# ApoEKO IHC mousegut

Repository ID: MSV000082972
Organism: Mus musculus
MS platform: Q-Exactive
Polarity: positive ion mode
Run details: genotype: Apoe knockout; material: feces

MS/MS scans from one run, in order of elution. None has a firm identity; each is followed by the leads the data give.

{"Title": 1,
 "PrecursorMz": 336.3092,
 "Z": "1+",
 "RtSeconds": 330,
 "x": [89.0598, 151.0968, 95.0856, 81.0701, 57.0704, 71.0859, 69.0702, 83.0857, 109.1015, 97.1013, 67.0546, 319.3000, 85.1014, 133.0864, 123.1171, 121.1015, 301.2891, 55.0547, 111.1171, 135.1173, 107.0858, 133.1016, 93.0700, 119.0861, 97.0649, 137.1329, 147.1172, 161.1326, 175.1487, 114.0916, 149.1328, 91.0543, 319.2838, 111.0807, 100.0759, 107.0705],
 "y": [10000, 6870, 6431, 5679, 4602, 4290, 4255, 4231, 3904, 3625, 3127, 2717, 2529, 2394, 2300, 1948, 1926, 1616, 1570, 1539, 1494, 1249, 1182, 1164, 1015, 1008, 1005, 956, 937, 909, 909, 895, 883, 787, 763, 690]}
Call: Likely Triethylene Glycol Monododecyl Ether, CCCCCCCCCCCCOCCOCCOCCO or a close isomer (C18H38O4, [M+NH4]+).
Candidates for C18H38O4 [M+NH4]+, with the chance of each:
- 0.75 Triethylene Glycol Monododecyl Ether, CCCCCCCCCCCCOCCOCCOCCO
- 0.03 2-[2-[2-(3-methylundecoxy)ethoxy]ethoxy]ethanol, CCCCCCCCC(C)CCOCCOCCOCCO
- 0.22 none of these
Annotated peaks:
- 55.0547 C4H7+
- 57.0704 C4H9+
- 67.0546 C5H7+
- 69.0702 C5H9+
- 71.0859 C5H11+
- 81.0701 C6H9+
- 83.0857 C6H11+
- 85.1014 C6H13+
- 91.0543 C7H7+
- 93.0700 C7H9+
- 95.0856 C7H11+
- 97.0649 C6H9O+
- 97.1013 C7H13+
- 107.0705 C4H11O3+
- 107.0858 C8H11+
- 109.1015 C8H13+
- 111.0807 C7H11O+
- 111.1171 C8H15+
- 119.0861 C9H11+
- 121.1015 C9H13+
- 123.1171 C9H15+
- 133.1016 C10H13+
- 135.1173 C10H15+
- 137.1329 C10H17+
- 147.1172 C11H15+
- 149.1328 C11H17+
- 151.0968 C6H15O4+
- 161.1326 C12H17+
- 175.1487 C13H19+
- 319.2838 C18H39O4+ (loss of NH3)

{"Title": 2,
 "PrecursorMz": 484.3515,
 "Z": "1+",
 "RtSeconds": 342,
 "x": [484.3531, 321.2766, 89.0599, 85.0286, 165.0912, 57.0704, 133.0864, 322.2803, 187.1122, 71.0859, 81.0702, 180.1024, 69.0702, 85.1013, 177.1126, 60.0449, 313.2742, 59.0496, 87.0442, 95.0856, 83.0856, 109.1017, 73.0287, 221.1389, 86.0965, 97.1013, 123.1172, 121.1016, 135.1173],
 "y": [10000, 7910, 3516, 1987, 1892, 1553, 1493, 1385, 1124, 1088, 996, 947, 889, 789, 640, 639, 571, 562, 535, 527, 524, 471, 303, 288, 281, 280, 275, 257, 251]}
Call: Small ions: 133.0864 C6H13O3+, 109.1017 C8H13+, 95.0856 C7H11+, 89.0599 C4H9O2+, 87.0442 C4H7O2+, 85.1013 C6H13+, 85.0286 C4H5O2+, 83.0856 C6H11+, 81.0702 C6H9+, 71.0859 C5H11+, 69.0702 C5H9+, 60.0449 C2H6NO+, 59.0496 C3H7O+, 57.0704 C4H9+.

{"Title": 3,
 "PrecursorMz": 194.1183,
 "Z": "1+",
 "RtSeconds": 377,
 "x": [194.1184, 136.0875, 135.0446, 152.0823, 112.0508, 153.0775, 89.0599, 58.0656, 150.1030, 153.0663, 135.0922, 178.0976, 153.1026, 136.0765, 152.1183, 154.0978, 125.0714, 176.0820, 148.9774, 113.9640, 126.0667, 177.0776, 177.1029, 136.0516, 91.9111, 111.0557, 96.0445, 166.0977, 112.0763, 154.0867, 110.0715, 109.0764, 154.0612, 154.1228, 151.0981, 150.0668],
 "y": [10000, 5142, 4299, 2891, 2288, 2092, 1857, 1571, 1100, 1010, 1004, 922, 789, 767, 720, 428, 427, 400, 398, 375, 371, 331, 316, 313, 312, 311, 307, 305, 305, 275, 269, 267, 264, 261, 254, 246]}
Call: Best ion formula, uncertain: C11H16NO2+. The call may need more than this one scan.

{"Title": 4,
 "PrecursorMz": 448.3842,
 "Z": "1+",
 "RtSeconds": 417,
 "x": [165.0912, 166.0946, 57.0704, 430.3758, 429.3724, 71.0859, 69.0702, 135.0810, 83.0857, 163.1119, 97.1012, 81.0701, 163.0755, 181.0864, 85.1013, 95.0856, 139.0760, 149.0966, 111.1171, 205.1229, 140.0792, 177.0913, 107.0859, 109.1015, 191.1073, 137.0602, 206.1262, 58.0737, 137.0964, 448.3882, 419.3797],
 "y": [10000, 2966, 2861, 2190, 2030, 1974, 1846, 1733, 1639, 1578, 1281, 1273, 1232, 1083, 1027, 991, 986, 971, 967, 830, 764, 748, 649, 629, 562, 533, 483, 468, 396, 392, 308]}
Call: Small ions: 163.1119 C11H15O+, 149.0966 C10H13O+, 139.0760 C8H11O2+, 135.0810 C9H11O+, 111.1171 C8H15+, 109.1015 C8H13+, 107.0859 C8H11+, 97.1012 C7H13+, 95.0856 C7H11+, 85.1013 C6H13+, 83.0857 C6H11+, 81.0701 C6H9+, 71.0859 C5H11+, 69.0702 C5H9+, 57.0704 C4H9+.

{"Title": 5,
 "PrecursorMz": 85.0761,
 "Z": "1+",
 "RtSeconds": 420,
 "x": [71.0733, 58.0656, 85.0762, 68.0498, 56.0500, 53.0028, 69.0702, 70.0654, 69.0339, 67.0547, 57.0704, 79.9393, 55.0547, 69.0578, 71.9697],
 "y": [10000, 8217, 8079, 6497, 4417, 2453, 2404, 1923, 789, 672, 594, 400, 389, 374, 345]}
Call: Composition C4H9N2+; not identified further.
Annotated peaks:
- 56.0500 C3H6N+ (loss of CH3N)
- 58.0656 C3H8N+ (loss of HCN)
- 68.0498 C4H6N+ (loss of NH3)
- 85.0762 C4H9N2+ (precursor)

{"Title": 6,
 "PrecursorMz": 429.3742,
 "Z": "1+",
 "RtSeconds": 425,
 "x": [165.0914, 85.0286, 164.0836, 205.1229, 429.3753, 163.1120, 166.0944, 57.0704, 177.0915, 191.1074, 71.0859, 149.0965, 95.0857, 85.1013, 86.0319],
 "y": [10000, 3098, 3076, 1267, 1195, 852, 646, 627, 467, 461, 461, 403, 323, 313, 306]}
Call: [M+H]+ of C29H48O2; a weak lead is CC(=CCCC(C)CCCC1(C)CCc2c(C)c(O)c(C)c(C)c2O1)CCCC(C)C or something close to it.
Candidates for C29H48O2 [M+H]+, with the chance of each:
- 0.36 CC(=CCCC(C)CCCC1(C)CCc2c(C)c(O)c(C)c(C)c2O1)CCCC(C)C
- 0.04 Cc1c(C)c2c(c(C)c1O)CCC(C)(CCCC(C)CCCC(C)CCC1CC1C)O2
- 0.60 none of these
Annotated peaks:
- 57.0704 C4H9+
- 71.0859 C5H11+
- 85.0286 C4H5O2+
- 149.0965 C10H13O+
- 163.1120 C11H15O+
- 164.0836 C10H12O2+•
- 165.0914 C10H13O2+
- 177.0915 C11H13O2+
- 191.1074 C12H15O2+
- 205.1229 C13H17O2+
- 429.3753 C29H49O2+ (precursor)

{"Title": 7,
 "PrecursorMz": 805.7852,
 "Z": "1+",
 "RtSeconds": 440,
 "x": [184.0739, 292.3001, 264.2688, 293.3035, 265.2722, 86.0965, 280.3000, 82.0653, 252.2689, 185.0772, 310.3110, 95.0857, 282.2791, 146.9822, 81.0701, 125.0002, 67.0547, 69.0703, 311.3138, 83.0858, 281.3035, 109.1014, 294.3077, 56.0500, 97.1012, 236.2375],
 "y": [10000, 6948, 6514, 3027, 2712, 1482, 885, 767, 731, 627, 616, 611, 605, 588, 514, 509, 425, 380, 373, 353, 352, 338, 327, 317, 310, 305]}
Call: Small ions: 95.0857 C7H11+, 86.0965 C5H12N+, 82.0653 C5H8N+, 81.0701 C6H9+.

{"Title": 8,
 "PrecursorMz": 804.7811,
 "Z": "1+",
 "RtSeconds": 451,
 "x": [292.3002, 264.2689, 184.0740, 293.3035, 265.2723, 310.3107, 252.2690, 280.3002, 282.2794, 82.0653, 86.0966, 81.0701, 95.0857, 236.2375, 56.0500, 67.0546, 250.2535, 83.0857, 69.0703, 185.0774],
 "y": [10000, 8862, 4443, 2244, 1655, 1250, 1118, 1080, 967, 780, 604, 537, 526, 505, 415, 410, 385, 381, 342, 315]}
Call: Small ions: 95.0857 C7H11+, 86.0966 C5H12N+, 82.0653 C5H8N+, 81.0701 C6H9+.

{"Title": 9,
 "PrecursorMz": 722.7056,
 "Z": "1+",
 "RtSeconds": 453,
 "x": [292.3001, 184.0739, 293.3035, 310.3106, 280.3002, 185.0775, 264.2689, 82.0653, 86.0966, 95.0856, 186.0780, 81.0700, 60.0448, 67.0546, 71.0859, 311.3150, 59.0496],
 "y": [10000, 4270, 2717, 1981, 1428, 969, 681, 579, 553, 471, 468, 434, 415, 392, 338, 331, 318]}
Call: Small ions: 86.0966 C5H12N+, 82.0653 C5H8N+.

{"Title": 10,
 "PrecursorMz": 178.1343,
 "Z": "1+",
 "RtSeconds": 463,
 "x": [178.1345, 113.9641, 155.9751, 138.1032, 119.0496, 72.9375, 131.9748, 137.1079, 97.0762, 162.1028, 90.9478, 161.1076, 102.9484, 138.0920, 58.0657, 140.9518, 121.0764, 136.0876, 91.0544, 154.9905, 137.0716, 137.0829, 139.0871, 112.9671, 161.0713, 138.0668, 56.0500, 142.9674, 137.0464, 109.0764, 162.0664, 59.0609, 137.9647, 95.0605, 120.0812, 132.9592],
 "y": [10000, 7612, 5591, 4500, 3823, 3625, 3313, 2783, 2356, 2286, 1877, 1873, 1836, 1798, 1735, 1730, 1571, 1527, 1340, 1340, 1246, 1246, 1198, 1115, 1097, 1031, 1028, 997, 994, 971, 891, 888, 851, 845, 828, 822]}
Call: Best ion formula, uncertain: C10H16N3+. Another ion of the same compound would help confirm this.
